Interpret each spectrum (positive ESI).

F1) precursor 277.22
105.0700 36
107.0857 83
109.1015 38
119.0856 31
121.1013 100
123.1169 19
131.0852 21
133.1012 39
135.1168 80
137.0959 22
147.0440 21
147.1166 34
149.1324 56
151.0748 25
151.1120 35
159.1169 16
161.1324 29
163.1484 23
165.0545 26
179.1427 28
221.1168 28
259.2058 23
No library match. Formula: undetermined. RT = 308 s

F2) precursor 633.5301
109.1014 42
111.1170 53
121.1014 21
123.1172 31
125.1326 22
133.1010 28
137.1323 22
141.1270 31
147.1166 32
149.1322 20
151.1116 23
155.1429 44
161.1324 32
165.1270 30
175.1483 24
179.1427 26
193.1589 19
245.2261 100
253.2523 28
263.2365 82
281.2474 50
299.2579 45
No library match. Formula: undetermined. Low-mass fragments fit 161.1324 C12H17+, 155.1429 C10H19O+, 151.1116 C10H15O+, 149.1322 C11H17+, 147.1166 C11H15+, 137.1323 C10H17+, 133.1010 C10H13+, 125.1326 C9H17+, 123.1172 C9H15+, 111.1170 C8H15+, 109.1014 C8H13+. RT = 304 s

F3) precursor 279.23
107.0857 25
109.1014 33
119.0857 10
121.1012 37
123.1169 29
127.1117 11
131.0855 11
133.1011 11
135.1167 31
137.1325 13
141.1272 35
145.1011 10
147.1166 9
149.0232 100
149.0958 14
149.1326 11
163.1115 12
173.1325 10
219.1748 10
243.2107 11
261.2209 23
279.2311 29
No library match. Formula: undetermined. Low-mass fragments fit 163.1115 C11H15O+, 147.1166 C11H15+, 141.1272 C9H17O+, 137.1325 C10H17+, 135.1167 C10H15+, 133.1011 C10H13+, 127.1117 C8H15O+, 123.1169 C9H15+. RT = 305 s

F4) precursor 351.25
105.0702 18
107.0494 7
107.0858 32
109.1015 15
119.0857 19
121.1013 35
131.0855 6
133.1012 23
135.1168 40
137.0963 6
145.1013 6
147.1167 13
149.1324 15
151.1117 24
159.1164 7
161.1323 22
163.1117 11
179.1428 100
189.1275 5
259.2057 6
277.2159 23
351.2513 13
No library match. Formula: undetermined. Low-mass fragments fit 151.1117 C10H15O+, 149.1324 C11H17+, 147.1167 C11H15+, 145.1013 C11H13+, 137.0963 C9H13O+, 135.1168 C10H15+, 133.1012 C10H13+, 131.0855 C10H11+, 119.0857 C9H11+, 109.1015 C8H13+, 107.0858 C8H11+, 107.0494 C7H7O+, 105.0702 C8H9+. RT = 304 s

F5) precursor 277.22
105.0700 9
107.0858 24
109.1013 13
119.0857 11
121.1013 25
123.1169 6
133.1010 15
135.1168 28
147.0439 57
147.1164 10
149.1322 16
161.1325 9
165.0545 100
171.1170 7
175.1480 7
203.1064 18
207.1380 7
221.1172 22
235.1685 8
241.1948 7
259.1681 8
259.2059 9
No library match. Formula: undetermined. RT = 302 s

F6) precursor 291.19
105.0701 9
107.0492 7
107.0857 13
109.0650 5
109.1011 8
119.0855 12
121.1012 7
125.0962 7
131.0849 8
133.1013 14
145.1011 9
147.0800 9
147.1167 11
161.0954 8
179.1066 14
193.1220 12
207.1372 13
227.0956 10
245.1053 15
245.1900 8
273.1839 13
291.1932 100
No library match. Formula: undetermined. Low-mass fragments fit 147.1167 C11H15+, 145.1011 C11H13+, 133.1013 C10H13+, 131.0849 C10H11+, 125.0962 C8H13O+, 119.0855 C9H11+, 109.1011 C8H13+, 107.0857 C8H11+, 105.0701 C8H9+. RT = 309 s

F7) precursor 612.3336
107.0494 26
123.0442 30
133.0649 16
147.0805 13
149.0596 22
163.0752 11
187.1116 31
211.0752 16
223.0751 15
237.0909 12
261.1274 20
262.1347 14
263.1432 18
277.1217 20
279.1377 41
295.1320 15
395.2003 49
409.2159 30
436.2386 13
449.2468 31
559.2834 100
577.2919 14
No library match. Formula: undetermined. Low-mass fragments fit 123.0442 C7H7O2+, 107.0494 C7H7O+. RT = 307 s

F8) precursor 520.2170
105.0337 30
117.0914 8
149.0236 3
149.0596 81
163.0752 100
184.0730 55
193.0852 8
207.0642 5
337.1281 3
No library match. Formula: undetermined. Low-mass fragments fit 117.0914 C6H13O2+. RT = 305 s

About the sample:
Organisms in the study include: Homo sapiens, Felis catus
Mass spectrometer: qExactive
Method: C18 reversed phase, positive mode, QExactive, data-dependent MS/MS
Extract: 70% methanol swab extract
Title: Fermentation Festival Samples GNPS
Keywords: Fermentation
MassIVE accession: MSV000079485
